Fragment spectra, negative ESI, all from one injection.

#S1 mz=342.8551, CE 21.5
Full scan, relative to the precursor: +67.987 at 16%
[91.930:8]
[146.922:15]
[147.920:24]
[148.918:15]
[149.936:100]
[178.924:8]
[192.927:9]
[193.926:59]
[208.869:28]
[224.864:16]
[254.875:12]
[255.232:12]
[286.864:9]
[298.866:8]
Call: Likely inorganic or metal-containing ion. It comes off at 24.0 min.

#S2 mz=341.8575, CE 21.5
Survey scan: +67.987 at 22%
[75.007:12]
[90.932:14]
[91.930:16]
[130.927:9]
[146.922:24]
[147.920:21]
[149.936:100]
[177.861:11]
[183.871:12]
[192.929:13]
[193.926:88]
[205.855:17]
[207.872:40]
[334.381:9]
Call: Likely inorganic or metal-containing ion. It comes off at 24.0 min.

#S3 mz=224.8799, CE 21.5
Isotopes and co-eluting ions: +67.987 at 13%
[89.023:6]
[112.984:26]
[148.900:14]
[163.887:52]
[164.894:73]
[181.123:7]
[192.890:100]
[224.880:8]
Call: Likely inorganic or metal-containing ion. It comes off at 24.0 min.

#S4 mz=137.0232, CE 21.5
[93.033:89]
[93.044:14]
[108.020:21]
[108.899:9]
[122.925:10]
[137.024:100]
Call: Likely inorganic or metal-containing ion. This scan alone may not settle the call. It comes off at 24.0 min.

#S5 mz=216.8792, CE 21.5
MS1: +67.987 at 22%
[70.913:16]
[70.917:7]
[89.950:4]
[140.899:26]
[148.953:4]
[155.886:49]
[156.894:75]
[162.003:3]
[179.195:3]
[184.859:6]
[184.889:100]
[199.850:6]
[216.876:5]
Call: Likely inorganic or metal-containing ion. It comes off at 24.0 min.

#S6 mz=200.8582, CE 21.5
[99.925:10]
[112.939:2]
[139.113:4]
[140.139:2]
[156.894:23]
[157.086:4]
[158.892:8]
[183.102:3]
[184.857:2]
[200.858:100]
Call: Likely inorganic or metal-containing ion. The spectrum may be mixed. It comes off at 24.0 min.

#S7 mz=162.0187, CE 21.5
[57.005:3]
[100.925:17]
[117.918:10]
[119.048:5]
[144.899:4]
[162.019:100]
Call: Likely inorganic or metal-containing ion. The spectrum may be mixed. It comes off at 24.0 min.

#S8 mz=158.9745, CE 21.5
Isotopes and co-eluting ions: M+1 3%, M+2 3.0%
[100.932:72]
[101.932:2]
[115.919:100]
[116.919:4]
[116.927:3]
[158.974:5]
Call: Likely inorganic or metal-containing ion. It comes off at 24.0 min.

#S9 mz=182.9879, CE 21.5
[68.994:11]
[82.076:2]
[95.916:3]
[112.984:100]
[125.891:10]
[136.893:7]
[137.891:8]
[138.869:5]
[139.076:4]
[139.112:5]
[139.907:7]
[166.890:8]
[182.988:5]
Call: Likely inorganic or metal-containing ion. The spectrum may be mixed. It comes off at 24.0 min.

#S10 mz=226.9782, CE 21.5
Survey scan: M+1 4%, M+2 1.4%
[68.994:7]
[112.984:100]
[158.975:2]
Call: Likely inorganic or metal-containing ion. This scan alone may not settle the call. It comes off at 24.0 min.

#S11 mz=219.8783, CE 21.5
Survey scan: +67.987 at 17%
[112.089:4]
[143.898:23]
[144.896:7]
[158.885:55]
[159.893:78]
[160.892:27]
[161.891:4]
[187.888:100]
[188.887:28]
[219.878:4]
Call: Likely inorganic or metal-containing ion. It comes off at 24.0 min.

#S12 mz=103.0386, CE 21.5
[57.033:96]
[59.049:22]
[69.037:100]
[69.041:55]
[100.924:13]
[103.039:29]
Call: Precursor loses CO2 to 59.049, CH2O2 to 57.033. It comes off at 24.0 min.

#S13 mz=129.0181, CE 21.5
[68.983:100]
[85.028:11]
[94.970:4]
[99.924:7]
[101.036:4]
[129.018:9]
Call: Likely inorganic or metal-containing ion. The spectrum may be mixed. It comes off at 24.0 min.

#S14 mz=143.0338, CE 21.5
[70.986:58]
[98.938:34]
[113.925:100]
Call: Likely inorganic or metal-containing ion. The spectrum may be mixed. It comes off at 24.0 min.

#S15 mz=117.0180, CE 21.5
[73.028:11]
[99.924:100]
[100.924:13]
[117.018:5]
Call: Likely inorganic or metal-containing ion. The spectrum may be mixed. It comes off at 24.0 min.

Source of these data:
Species: Solanum lycopersicum
Acquired on: Thermo Q Exactive Plus Orbitrap
Study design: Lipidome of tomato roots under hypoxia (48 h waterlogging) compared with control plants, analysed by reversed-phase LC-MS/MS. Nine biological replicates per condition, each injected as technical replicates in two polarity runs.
Sample: strain: Moneymaker; method: C30 reversed phase, negative mode; material: roots; extract: isopropanol/chloroform/methanol lipid extraction; treatment: control (no waterlogging)
Data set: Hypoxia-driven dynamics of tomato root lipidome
